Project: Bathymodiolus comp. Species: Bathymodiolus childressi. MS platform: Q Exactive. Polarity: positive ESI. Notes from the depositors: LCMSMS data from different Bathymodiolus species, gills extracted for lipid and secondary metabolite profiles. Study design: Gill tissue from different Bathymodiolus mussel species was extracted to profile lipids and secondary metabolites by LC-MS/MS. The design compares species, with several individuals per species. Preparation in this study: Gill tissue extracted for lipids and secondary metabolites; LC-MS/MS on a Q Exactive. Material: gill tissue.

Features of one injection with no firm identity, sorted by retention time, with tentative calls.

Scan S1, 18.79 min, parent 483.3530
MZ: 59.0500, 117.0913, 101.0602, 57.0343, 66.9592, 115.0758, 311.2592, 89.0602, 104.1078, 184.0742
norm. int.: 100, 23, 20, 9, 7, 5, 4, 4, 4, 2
assignment: C3H7O+, C6H13O2+, C5H9O2+, C3H5O+, -, C6H11O2+, -, -, -, -
Call: [M+H]+ of C24H50O9; best candidate, uncertain: PPG (8), CC(O)COC(C)COC(C)COC(C)COC(C)COC(C)COC(C)COC(C)CO. Class: Organooxygen compounds. Estimated probability 0.58.
Structure candidates for C24H50O9 [M+H]+, most likely first: PPG (8), CC(O)COC(C)COC(C)COC(C)COC(C)COC(C)COC(C)COC(C)CO: 0.58; none of these: 0.42

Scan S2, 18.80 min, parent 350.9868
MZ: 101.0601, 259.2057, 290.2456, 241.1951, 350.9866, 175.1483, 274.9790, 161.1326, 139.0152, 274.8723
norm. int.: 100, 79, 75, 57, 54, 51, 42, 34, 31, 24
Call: Best ion formula, uncertain: C9H18Cl3NaO4P+. The selected precursor is its M+2 isotope peak.

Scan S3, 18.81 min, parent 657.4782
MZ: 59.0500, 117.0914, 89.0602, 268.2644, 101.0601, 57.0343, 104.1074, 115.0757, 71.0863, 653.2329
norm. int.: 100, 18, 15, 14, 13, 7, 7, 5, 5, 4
assignment: C3H7O+, C6H13O2+, C4H9O2+, -, C5H9O2+, C3H5O+, -, C6H11O2+, C5H11+, -
Call: [M+H]+ of C33H68O12, probably PPG (11), CC(O)COC(C)COC(C)COC(C)COC(C)COC(C)COC(C)COC(C)COC(C)COC(C)COC(C)CO. Class: Organooxygen compounds. Estimated probability 0.89.
Structure candidates for C33H68O12 [M+H]+, most likely first: PPG (11), CC(O)COC(C)COC(C)COC(C)COC(C)COC(C)COC(C)COC(C)COC(C)COC(C)COC(C)CO: 0.89; none of these: 0.11

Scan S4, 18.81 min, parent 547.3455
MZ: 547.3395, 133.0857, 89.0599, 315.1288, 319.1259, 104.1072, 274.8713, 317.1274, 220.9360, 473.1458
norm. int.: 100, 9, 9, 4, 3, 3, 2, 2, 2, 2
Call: Fragments with one fitting formula: 104.1072 C5H14NO+, 89.0599 C4H9O2+.

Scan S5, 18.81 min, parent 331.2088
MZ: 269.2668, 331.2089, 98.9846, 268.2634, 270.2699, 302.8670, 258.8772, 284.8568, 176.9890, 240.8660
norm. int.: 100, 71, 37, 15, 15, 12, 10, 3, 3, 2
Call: Ion formula C15H32NaO6+; adduct and structure open. Another ion of the same compound would help confirm this. Much of the strong signal is not assigned to this ion.

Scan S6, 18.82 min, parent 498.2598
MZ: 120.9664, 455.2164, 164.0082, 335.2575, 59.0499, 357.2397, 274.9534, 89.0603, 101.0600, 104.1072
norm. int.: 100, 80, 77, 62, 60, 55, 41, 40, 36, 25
assignment: -, -, C2H8NNaO4P+, C19H36NaO3+, C3H7O+, -, -, C4H9O2+, C5H9O2+, C5H14NO+
Call: Ion formula C23H42NNaO7P+; adduct and structure open. Class: Glycerophospholipids. Estimated probability 0.97.

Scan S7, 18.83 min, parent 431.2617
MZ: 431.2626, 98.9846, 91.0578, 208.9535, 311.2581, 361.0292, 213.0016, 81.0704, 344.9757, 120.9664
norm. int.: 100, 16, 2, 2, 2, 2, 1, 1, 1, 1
assignment: precursor, -, -, -, C19H35O3+, -, -, C6H9+, -, -
Call: Best ion formula, uncertain: C20H40NaO8+. Another ion of the same compound would help confirm this. Estimated probability 0.81.

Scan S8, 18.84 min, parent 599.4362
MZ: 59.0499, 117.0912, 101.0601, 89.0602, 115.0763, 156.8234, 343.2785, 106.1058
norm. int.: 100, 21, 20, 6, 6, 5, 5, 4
assignment: C3H7O+, C6H13O2+, C5H9O2+, C4H9O2+, C6H11O2+, -, -, -
Call: [M+H]+ of C30H62O11; a weak lead is CC(O)COC(C)COC(C)COC(C)COC(C)COCC(C)OCC(C)OCC(C)OCC(C)OCC(C)O or something close to it. Class: Organooxygen compounds. Estimated probability 0.52.
Structure candidates for C30H62O11 [M+H]+, most likely first: PPG (10), CC(O)COC(C)COC(C)COC(C)COC(C)COC(C)COC(C)COC(C)COC(C)COC(C)CO: 0.30; CC(O)COC(C)COC(C)COC(C)COC(C)COCC(C)OCC(C)OCC(C)OCC(C)OCC(C)O: 0.13; none of these: 0.57
